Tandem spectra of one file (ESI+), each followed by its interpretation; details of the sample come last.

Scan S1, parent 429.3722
95.085 0.12 (C7H11+) | 105.072 0.06 | 109.101 0.09 (C8H13+) | 121.099 0.09 | 123.117 0.07 (C9H15+) | 147.116 0.10 (C11H15+) | 149.093 0.09 | 149.133 0.06 (C11H17+) | 157.101 0.11 (C12H13+) | 159.112 0.06 | 161.099 0.08 | 163.112 0.16 (C11H15O+) | 173.129 0.06 | 175.112 0.33 (C12H15O+) | 189.128 0.06 (C13H17O+) | 191.143 0.15 (C13H19O+) | 213.165 0.06 (C16H21+) | 229.159 0.08 (C16H21O+) | 253.193 0.06 | 393.347 0.10 | 411.361 0.36 (C29H47O+ (loss of H2O)) | 429.373 1.00 (C29H49O2+ (precursor))
Best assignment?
Ion C29H49O2+, likely [M+H]+ of C29H48O2; structure open. Likely class: Steroids and steroid derivatives. tR 8.6 min.
Possible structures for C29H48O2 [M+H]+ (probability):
CCC(CCC(C)C1CCC2C3C(=O)C=C4CC(O)CCC4(C)C3CCC12C)C(C)C (0.43)
CCC(CCC(C)C1CCC2C3C(C=O)=C4CC(O)CCC4(C)C3CCC12C)C(C)C (0.10)
Stigmastane-3,6-dione, CCC(CCC(C)C1CCC2C3CC(=O)C4CC(=O)CCC4(C)C3CCC12C)C(C)C (0.08)
CC(C)C(C)C(C)CC(C)C1CCC2C3C(=O)C=C4CC(O)CCC4(C)C3CCC12C (in silico) (0.03)
none of these (0.36)

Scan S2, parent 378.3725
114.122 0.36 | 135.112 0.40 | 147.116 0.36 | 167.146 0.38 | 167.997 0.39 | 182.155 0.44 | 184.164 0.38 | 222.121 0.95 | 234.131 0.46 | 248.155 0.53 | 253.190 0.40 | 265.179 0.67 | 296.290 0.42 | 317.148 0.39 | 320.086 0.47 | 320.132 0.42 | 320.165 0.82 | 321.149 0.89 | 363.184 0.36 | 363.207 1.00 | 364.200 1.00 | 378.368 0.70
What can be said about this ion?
Small ions: 135.112 C5H15N2O2+. tR 8.7 min.

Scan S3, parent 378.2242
97.101 0.05 (C7H13+) | 98.098 0.04 | 121.099 0.05 | 156.176 0.05 (C10H22N+) | 221.121 0.08 | 239.173 0.04 | 249.155 0.07 | 250.159 0.05 (C18H20N+) | 264.172 0.10 | 265.180 0.21 | 266.185 0.05 | 269.122 0.03 | 320.147 0.33 (C21H22NS+ (loss of C4H10)) | 321.040 0.03 | 321.150 0.08 | 322.149 0.06 | 323.287 0.03 | 327.248 0.03 | 334.159 0.03 (C22H24NS+ (loss of C3H8)) | 363.202 0.45 | 364.199 0.07 | 378.225 1.00 (C25H32NS+ (precursor))
Identity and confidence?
Ion C25H32NS+, likely [M+H]+ of C25H31NS; structure open. tR 8.7 min.

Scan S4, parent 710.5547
206.043 0.08 (C10H8NO4+) | 218.153 0.10 (C14H20NO+) | 234.222 0.08 (C16H28N+) | 254.246 0.09 (C16H32NO+) | 256.081 0.07 (C11H14NO6+) | 259.241 0.26 (C19H31+) | 265.269 0.07 | 272.257 0.15 (C16H34NO2+) | 276.268 1.00 (C19H34N+) | 277.271 0.44 | 278.280 0.08 | 308.148 0.58 (C16H22NO5+) | 368.202 0.07 | 368.315 0.14 (C22H42NO3+) | 369.313 0.07 (C26H41O+) | 453.240 0.09 | 530.486 0.13 | 531.492 0.08 (C39H63+) | 532.504 0.08 (C35H66NO2+) | 540.381 0.07 | 610.460 0.07 | 710.557 0.13 (C41H76NO8+ (precursor))
Identity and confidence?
Likely the lipid HexCer 35:3;O2 (C41H75NO8, [M+H]+). tR 8.8 min.

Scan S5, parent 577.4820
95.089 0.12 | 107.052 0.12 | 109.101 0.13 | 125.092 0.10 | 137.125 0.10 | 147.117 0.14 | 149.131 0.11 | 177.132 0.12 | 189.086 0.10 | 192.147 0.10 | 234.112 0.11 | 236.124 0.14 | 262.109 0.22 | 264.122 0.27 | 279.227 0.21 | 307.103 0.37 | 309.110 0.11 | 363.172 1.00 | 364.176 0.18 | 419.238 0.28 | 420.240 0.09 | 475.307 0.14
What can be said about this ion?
Small ions: 147.117 C11H15+, 109.101 C8H13+. tR 8.9 min.

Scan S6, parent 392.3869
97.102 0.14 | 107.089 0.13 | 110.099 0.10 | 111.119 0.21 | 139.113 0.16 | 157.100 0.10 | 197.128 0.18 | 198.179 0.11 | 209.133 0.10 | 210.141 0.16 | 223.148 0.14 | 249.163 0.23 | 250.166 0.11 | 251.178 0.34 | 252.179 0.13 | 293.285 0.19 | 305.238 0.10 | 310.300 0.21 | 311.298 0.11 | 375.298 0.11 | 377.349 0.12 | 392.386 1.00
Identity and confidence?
Ion formula probably C26H50NO+. This scan alone may not settle the call. Much of the strong signal is not assigned to this ion. tR 8.9 min.

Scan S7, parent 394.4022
103.093 0.07 | 116.106 0.08 (C6H14NO+) | 130.121 0.06 | 130.157 0.08 | 165.973 0.07 | 173.102 0.06 | 183.115 0.07 | 185.136 0.06 | 188.151 0.06 | 195.118 0.06 | 199.153 0.06 | 200.972 0.06 | 201.165 0.08 | 283.291 0.06 | 312.323 1.00 (C20H42NO+ (loss of C6H10)) | 313.328 0.53 | 314.336 0.07 | 374.363 0.06 | 392.204 0.19 | 392.327 0.06 | 392.389 0.15 | 394.401 0.60 (C26H52NO+ (precursor))
Which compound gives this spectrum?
Ion C26H52NO+, likely [M+H]+ of C26H51NO; structure open. This scan alone may not settle the call. tR 9.0 min.
Possible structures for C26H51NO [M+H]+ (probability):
CCCCCCCCCCCCCCCCCCCC(=O)NC1CCCCC1 (in silico) (0.11)
none of these (0.89)

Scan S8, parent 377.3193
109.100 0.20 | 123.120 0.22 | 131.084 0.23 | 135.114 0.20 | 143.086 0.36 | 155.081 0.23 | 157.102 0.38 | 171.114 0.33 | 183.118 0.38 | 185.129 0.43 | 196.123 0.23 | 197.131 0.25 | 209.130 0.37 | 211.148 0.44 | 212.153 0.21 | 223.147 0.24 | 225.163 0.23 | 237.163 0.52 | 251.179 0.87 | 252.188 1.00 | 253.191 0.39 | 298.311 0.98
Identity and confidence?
Ion formula probably C28H41+. tR 9.0 min.

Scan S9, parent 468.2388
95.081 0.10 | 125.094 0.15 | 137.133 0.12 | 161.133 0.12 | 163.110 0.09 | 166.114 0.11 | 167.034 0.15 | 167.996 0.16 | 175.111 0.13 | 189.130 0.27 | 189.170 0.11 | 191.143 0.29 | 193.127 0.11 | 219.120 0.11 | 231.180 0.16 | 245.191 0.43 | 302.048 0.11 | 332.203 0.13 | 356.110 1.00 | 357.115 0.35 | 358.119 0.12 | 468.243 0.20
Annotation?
Small ions: 161.133 C12H17+, 137.133 C10H17+. tR 9.0 min.

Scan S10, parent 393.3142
109.102 0.09 (C8H13+) | 145.102 0.09 (C11H13+) | 149.023 0.08 | 155.087 0.07 | 157.101 0.06 (C12H13+) | 157.113 0.08 | 183.128 0.06 | 189.160 0.10 | 197.097 0.07 (C14H13O+) | 199.970 0.06 | 200.122 0.06 | 211.149 0.11 (C16H19+) | 213.131 0.06 | 229.152 0.06 | 241.160 0.11 (C17H21O+) | 253.160 0.19 (C18H21O+) | 267.178 0.16 | 268.182 1.00 | 269.186 0.21 | 335.266 0.07 | 353.373 0.06 | 393.312 0.61 (C28H41O+ (precursor))
What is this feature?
Ion formula probably C28H41O+. tR 9.0 min.
Possible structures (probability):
Ergosterol peroxide, CC(C)C(C)C=CC(C)C1CCC2C1(C)CCC1C23C=CC2(CC(O)CCC12C)OO3 as [M+H-2H2O]+ (0.24)
CC(C)c1c2c(cc3c4c(oc13)CCCCCC4)C1(C)CCCC(C)(C)C1CC2 as [M+H]+ (0.04)
none of these (0.72)

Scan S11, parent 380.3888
102.090 0.04 | 123.118 0.01 | 125.101 0.01 | 159.138 0.01 | 165.976 0.02 | 166.981 0.02 | 167.986 0.01 | 181.003 0.01 | 182.186 0.01 | 187.108 0.01 | 192.098 0.02 | 199.964 0.04 | 214.162 0.01 | 263.164 0.01 | 285.288 0.01 | 298.309 1.00 (C19H40NO+ (loss of C6H10)) | 299.315 0.20 | 300.315 0.01 | 380.387 0.29 (C25H50NO+ (precursor))
Best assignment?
Ion C25H50NO+, likely [M+H]+ of C25H49NO; structure open. tR 9.0 min.

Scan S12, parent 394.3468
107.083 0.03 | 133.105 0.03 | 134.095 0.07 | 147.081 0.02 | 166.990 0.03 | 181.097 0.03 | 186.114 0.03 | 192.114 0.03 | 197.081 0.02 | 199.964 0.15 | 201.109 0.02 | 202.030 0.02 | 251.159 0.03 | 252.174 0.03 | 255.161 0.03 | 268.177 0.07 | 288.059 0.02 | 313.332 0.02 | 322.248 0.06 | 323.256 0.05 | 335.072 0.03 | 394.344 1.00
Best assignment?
Ion formula probably C28H44N+. tR 9.1 min.

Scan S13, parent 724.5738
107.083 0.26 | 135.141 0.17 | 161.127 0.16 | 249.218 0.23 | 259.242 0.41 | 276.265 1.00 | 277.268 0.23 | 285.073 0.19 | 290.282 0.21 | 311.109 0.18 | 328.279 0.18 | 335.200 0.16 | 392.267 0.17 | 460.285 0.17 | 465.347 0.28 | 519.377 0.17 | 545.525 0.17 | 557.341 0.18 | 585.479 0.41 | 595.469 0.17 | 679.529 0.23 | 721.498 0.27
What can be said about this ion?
Ion formula probably C42H78NO8+. tR 9.1 min.

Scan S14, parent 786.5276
116.070 0.12 (C5H10NO2+) | 121.100 0.02 | 123.118 0.02 | 124.999 0.04 | 135.115 0.04 | 137.132 0.02 | 161.139 0.02 | 163.145 0.02 | 175.142 0.02 | 184.073 1.00 (C5H15NO4P+) | 185.083 0.02 | 186.078 0.02 | 207.997 0.02 | 237.222 0.03 | 263.235 0.04 (C18H31O+) | 337.271 0.02 | 378.296 0.03 | 573.488 0.52 (C37H65O4+) | 574.494 0.23 | 575.499 0.06 | 603.539 0.03 | 783.573 0.02
Identity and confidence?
Likely the lipid PS 36:3 (C42H76NO10P, [M+H]+). tR 9.1 min.

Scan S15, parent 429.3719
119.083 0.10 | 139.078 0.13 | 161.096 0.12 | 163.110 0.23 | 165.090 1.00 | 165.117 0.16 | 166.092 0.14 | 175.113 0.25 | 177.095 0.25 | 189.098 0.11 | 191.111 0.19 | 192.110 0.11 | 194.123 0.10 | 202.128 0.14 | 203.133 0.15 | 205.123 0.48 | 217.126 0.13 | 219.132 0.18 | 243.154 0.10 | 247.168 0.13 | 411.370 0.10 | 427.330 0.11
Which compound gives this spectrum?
Ion formula C29H49O2+; adduct and structure open. tR 9.2 min.

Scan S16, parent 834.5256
120.960 0.03 | 130.080 0.02 | 138.052 0.09 (C5H9NNaO2+) | 218.020 0.02 | 236.030 1.00 | 237.030 0.05 | 263.230 0.02 | 295.118 0.02 | 439.215 0.03 | 457.238 0.02 | 575.500 0.02 | 576.515 0.02 | 577.499 0.02 | 599.505 0.06 | 600.500 0.04 | 621.489 0.11 | 622.492 0.05 | 623.484 0.01 | 623.517 0.01 | 719.463 0.08 | 720.464 0.03 | 834.521 0.14 (C44H78NNaO10P+ (precursor))
Annotation?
Ion C44H78NNaO10P+, likely [M+Na]+ of C44H78NO10P; structure open. tR 9.2 min.

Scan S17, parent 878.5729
95.085 0.03 | 110.104 0.03 | 142.023 0.03 | 188.089 0.14 | 190.938 0.02 | 206.096 0.03 | 220.034 0.08 | 239.234 0.04 | 286.063 0.03 | 287.198 0.03 | 306.086 0.03 | 475.768 0.03 | 575.386 0.02 | 575.505 1.00 (C37H67O4+) | 576.505 0.38 | 577.510 0.07 | 683.441 0.03 | 776.565 0.09 | 777.571 0.04 | 794.557 0.03 | 874.107 0.03 | 875.097 0.03
Which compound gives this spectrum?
[M+H]+ of C45H84NO13P; a weak lead is CCCCCC=CCC=CCCCCCCCC(=O)OC(COC(=O)CCCCCCCCCCCCCCC)COP(=O)(O)OCCNCC1(O)OCC(O)C(O)C1O or something close to it. Likely class: Glycerophospholipids. tR 9.3 min.
Possible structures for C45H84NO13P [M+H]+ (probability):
CCCCCC=CCC=CCCCCCCCC(=O)OC(COC(=O)CCCCCCCCCCCCCCC)COP(=O)(O)OCCNCC1(O)OCC(O)C(O)C1O (0.56)
none of these (0.44)

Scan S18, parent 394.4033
102.089 0.01 | 111.083 0.01 | 116.100 0.01 | 130.157 0.01 | 145.145 0.01 | 152.146 0.01 | 184.163 0.01 | 198.182 0.01 | 212.189 0.01 | 215.008 0.02 | 223.155 0.01 | 226.997 0.01 | 228.206 0.01 | 242.249 0.01 | 270.287 0.01 | 312.325 1.00 (C20H42NO+ (loss of C6H10)) | 313.279 0.01 | 313.329 0.16 | 313.378 0.01 | 314.335 0.04 | 375.301 0.01 | 394.401 0.27 (C26H52NO+ (precursor))
Identity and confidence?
Ion formula probably C26H52NO+. This scan alone may not settle the call. tR 9.3 min.
Possible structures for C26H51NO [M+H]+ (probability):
N-octyloctadec-9-enamide, CCCCCCCCC=CCCCCCCCC(=O)NCCCCCCCC (0.22)
N-butyldocos-13-enamide, CCCCCCCCC=CCCCCCCCCCCCC(=O)NCCCC (0.07)
N,N-dibutyloctadec-9-enamide, CCCCCCCCC=CCCCCCCCC(=O)N(CCCC)CCCC (0.05)
none of these (0.66)

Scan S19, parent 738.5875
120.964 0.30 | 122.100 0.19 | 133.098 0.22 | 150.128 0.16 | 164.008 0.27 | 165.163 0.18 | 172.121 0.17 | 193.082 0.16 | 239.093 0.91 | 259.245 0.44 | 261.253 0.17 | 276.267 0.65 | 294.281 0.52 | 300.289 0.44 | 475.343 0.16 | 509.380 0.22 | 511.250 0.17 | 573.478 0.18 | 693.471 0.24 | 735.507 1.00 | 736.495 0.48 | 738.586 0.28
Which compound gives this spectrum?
Ion formula probably C43H80NO8+. Much of the strong signal is not assigned to this ion. tR 9.3 min.

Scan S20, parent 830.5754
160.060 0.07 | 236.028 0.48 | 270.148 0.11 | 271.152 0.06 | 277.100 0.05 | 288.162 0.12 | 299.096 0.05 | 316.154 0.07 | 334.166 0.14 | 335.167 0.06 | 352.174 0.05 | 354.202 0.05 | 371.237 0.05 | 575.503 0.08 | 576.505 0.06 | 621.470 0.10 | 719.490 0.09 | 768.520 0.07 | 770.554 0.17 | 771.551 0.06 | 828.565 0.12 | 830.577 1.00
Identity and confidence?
Mass differences fit C2H4O2 to 770.554. tR 9.3 min.

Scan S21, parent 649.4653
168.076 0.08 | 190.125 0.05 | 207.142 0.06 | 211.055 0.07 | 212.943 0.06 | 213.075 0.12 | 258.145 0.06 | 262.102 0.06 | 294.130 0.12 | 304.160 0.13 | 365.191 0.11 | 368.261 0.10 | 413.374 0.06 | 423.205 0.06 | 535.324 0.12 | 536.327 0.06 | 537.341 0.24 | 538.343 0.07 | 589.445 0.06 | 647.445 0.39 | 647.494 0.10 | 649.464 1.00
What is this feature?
Mass differences fit C2H4O2 to 589.445. tR 9.4 min.

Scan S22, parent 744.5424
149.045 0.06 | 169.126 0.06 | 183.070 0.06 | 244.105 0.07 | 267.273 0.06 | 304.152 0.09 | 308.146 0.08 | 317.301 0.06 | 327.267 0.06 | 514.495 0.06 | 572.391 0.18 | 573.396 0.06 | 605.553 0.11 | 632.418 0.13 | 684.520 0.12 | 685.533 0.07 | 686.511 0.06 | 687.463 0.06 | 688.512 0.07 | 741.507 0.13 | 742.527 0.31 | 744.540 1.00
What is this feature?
Mass differences fit C2H4O2 to 684.520. tR 9.4 min.

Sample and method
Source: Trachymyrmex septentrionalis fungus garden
Acquired on: maXis
Run details: method: C18 UHPLC, maXis Q-TOF ESI; material: fungus garden; extract: DCM:MeOH 2:1
Data set: 20180213 NSF FGA metadata MassIVE
Keywords: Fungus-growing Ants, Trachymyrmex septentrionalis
